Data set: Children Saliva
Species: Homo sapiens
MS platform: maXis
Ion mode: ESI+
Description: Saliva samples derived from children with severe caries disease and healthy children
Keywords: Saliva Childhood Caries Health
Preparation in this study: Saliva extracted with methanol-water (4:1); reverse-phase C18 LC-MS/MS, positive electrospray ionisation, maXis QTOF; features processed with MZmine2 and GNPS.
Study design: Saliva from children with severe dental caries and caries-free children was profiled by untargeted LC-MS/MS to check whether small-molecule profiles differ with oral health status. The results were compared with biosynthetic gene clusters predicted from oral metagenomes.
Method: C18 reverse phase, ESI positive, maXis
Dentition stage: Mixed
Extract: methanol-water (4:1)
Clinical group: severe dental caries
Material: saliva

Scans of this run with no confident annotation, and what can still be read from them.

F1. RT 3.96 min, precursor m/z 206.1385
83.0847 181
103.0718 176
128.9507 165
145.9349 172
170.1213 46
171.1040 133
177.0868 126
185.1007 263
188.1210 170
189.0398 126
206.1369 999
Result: Composition C9H20NO4+; not identified further. A better scan would help confirm this.

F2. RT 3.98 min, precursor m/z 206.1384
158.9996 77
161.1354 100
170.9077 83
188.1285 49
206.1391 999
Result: Best ion formula, uncertain: C9H20NO4+.

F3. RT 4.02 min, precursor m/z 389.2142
163.0726 49 C6H7N6+
177.0889 999 C7H9N6+
178.1059 61
191.1027 58
197.1543 55
207.0996 671 C8H11N6O+ (C7H18O5 lost)
208.1294 44 C7H18N3O4+ (C8H11N3O2 lost)
236.9377 45
251.0715 46
253.1396 77
253.9227 49
283.1527 698
283.1894 57
284.1487 122
296.2142 53
324.9967 42
329.1359 46
329.1981 120
343.0850 52
359.2030 167 C14H27N6O5+ (CH2O lost)
377.2122 73
387.2306 45
Result: Best ion formula, uncertain: C15H29N6O6+. A better scan would help confirm this. (p = 0.76)

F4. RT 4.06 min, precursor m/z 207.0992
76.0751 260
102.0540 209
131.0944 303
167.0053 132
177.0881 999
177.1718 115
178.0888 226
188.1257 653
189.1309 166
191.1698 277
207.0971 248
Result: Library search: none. No confident formula. Neutral losses: CH2O to 177.0881. Fragments with one fitting formula: 76.0751 C3H10NO+.

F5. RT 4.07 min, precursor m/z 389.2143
161.0967 68 C11H13O+
177.0882 983 C7H9N6+
178.0931 230
191.1042 95 C8H11N6+ (C7H18O6 lost)
207.0995 999 C8H11N6O+ (C7H18O5 lost)
208.1033 135
221.1168 80
225.1058 53
253.1325 138
263.8814 39
283.1487 857
284.1494 187
307.1582 85
314.1579 80
315.0285 44
315.1475 54
326.0827 42
327.1742 41
359.1967 81
359.8564 72
366.8633 39
367.1859 88
Result: C15H29N6O6+; most likely C15H28N6O6 as [M+H]+. No structure assigned. (p = 0.73).
Chance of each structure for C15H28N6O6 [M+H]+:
- 0.09 COCN(COC)c1nc(N(COC)COC)nc(N2COC(C)OC2)n1
- 0.06 COCN(CC=O)c1nc(N(COC)COC)nc(N(COC)COC)n1
- 0.85 none of these

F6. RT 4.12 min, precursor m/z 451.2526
177.0878 933
178.1658 74 C6H20N5O+
187.0750 67 C12H11O2+
207.0993 608 C8H11N6O+
208.1062 86
253.1406 72 C9H21N2O6+ (C8H14N4O2 lost)
267.1227 98
283.1506 999 C10H23N2O7+ (C7H12N4O lost)
284.1538 163
309.1867 66 C10H25N6O5+ (C7H10O3 lost)
329.1990 91
330.0328 72
343.1687 76
353.2252 83
359.2026 863 C14H27N6O5+ (C3H8O3 lost)
360.2162 125
377.2249 127
380.7025 80
405.2426 79 C16H33N6O6+ (CH2O2 lost)
405.8248 72
408.2015 65
410.9888 71
Result: Best ion formula, uncertain: C17H35N6O8+. (p = 0.57).
Chance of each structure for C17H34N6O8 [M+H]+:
- 0.16 COCOCN(COC)c1nc(N(COC)COC)nc(N(COC)COCOC)n1
- 0.84 none of these

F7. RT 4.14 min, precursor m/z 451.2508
177.0889 848 C7H9N6+
178.0932 96
193.1211 43
207.0975 667
207.1554 25
208.1034 112
223.1253 41
253.1416 57
267.1214 127
268.1287 28
283.1511 999 C10H23N2O7+ (C7H12N4O lost)
284.1522 156
285.1622 24
301.1615 44
303.1180 33
329.1913 99
343.1699 111
359.2030 875 C14H27N6O5+ (C3H8O3 lost)
360.2082 156
361.1936 32
377.2118 118 C14H29N6O6+ (C3H6O2 lost)
378.2235 29
Result: Best ion formula, uncertain: C17H35N6O8+. (p = 0.57).
Chance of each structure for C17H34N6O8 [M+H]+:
- 0.17 COCOCN(COC)c1nc(N(COC)COC)nc(N(COC)COCOC)n1
- 0.83 none of these

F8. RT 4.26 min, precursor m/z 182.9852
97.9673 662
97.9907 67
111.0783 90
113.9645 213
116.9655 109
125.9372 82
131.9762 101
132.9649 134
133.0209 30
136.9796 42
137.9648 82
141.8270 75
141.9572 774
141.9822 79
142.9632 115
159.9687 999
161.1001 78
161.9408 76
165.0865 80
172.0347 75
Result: Likely inorganic or metal-containing ion. (p = 0.80)

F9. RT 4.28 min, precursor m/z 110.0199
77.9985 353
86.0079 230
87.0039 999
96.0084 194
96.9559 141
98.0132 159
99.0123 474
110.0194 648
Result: Likely magnesium adduct ion: MgC2H7O2Na+. A better scan would help confirm this. (p = 0.71)

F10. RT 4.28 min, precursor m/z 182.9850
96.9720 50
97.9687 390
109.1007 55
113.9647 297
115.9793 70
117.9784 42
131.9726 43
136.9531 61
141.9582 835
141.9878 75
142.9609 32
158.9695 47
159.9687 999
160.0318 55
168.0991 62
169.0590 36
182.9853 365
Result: Likely inorganic or metal-containing ion. (p = 0.80)

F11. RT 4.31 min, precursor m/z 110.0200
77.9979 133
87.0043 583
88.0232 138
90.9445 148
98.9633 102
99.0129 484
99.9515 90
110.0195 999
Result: Likely magnesium adduct ion: MgC2H7O2Na+. A better scan would help confirm this. (p = 0.77)

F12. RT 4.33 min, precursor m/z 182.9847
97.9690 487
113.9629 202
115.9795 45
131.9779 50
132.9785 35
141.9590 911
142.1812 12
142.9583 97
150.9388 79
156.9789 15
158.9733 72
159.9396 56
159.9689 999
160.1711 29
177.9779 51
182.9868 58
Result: Likely inorganic or metal-containing ion. (p = 0.80)

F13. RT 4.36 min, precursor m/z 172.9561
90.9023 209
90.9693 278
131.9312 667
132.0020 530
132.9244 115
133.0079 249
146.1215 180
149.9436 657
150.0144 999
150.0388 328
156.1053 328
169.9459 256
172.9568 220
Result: Likely inorganic or metal-containing ion. (p = 0.80)

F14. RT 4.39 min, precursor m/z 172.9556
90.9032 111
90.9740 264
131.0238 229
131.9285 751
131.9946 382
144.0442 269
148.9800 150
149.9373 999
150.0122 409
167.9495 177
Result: Likely inorganic or metal-containing ion. A better scan would help confirm this. (p = 0.78)

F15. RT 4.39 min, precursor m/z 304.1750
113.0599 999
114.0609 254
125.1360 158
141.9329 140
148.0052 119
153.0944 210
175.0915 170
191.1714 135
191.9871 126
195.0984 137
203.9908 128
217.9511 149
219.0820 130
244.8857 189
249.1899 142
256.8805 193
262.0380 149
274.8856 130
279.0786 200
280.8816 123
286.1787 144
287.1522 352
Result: Best ion formula, uncertain: C14H26NO6+. A better scan would help confirm this. Some main peaks are unassigned, so the spectrum may be mixed.

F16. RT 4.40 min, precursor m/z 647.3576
163.0729 512 C6H7N6+
177.0870 890
178.0908 227
207.0990 999 C8H11N6O+
208.1046 343
225.1110 586 C12H17O4+
239.1289 366
241.8410 202
253.1408 322
271.1516 230
283.1508 742
315.1797 577
329.1918 387
347.1822 206
359.1982 478
427.0462 248
583.3068 999 C22H39N12O7+ (C2H8O2 lost)
584.3115 494
586.3282 232
615.3284 744 C23H43N12O8+ (CH4O lost)
616.3243 318
629.3528 267
Result: C24H47N12O9+; most likely C24H46N12O9 as [M+H]+. No structure assigned. A better scan would help confirm this. (p = 0.84).
Chance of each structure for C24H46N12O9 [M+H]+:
- 0.45 COCN(COC)c1nc(NCOCNc2nc(N(COC)COC)nc(N(COC)COC)n2)nc(N(COC)COC)n1
- 0.55 none of these

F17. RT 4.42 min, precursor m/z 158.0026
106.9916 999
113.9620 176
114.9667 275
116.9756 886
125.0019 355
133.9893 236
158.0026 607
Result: Likely inorganic or metal-containing ion. A better scan would help confirm this. (p = 0.74)

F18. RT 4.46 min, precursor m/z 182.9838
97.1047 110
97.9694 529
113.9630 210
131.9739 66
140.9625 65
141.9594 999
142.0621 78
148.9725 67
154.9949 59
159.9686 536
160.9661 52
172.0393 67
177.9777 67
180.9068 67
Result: Likely inorganic or metal-containing ion. (p = 0.80)

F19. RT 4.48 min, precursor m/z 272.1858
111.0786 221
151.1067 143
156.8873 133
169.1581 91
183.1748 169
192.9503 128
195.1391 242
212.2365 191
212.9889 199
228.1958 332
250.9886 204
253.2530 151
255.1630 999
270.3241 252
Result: Best ion formula, uncertain: C14H26NO4+. A better scan would help confirm this.

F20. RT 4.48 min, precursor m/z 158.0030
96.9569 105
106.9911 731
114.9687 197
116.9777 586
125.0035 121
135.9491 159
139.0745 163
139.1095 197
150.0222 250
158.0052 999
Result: Likely inorganic or metal-containing ion. A better scan would help confirm this. (p = 0.64)

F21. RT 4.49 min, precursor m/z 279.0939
121.1005 8
125.1029 13
154.9774 9
167.9151 12
172.0392 14
173.0545 10
201.0456 197 C12H10OP+ (piece *P(=O)(c1ccccc1)c1ccccc1)
202.0506 30
219.0579 17
231.9335 9
236.8324 6
237.1479 5
238.1587 8
240.0296 10
240.0686 8
249.8240 8
254.9221 6
258.0258 8
259.1848 9
277.1455 12
277.1797 8
279.0934 999 C18H16OP+ precursor
Result: Likely Triphenylphosphine oxide, O=P(c1ccccc1)(c1ccccc1)c1ccccc1 (C18H15OP, [M+H]+). Likely class: Benzene and substituted derivatives. (p = 0.86).
Chance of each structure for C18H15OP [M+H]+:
- 0.86 Triphenylphosphine oxide, O=P(c1ccccc1)(c1ccccc1)c1ccccc1
- 0.14 none of these

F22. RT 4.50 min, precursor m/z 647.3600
163.0725 161 C6H7N6+
164.0815 92 C8H10N3O+
177.0879 561
207.1002 663
208.1001 124 C14H12N2+•
225.1055 80
239.1224 152
269.1303 293
271.1460 117
283.1517 801
285.0619 89
285.1583 130
301.1681 226
302.1790 99 C7H24N7O6+
315.1783 999
316.1783 94
368.9903 101
495.0804 103
498.9143 83
553.2883 91
615.3394 315
626.0731 104
Result: [M+H]+ of C24H46N12O9; best candidate, uncertain: COCN(COC)c1nc(NCOCNc2nc(N(COC)COC)nc(N(COC)COC)n2)nc(N(COC)COC)n1. (p = 0.53).
Chance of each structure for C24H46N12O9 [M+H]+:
- 0.53 COCN(COC)c1nc(NCOCNc2nc(N(COC)COC)nc(N(COC)COC)n2)nc(N(COC)COC)n1
- 0.47 none of these
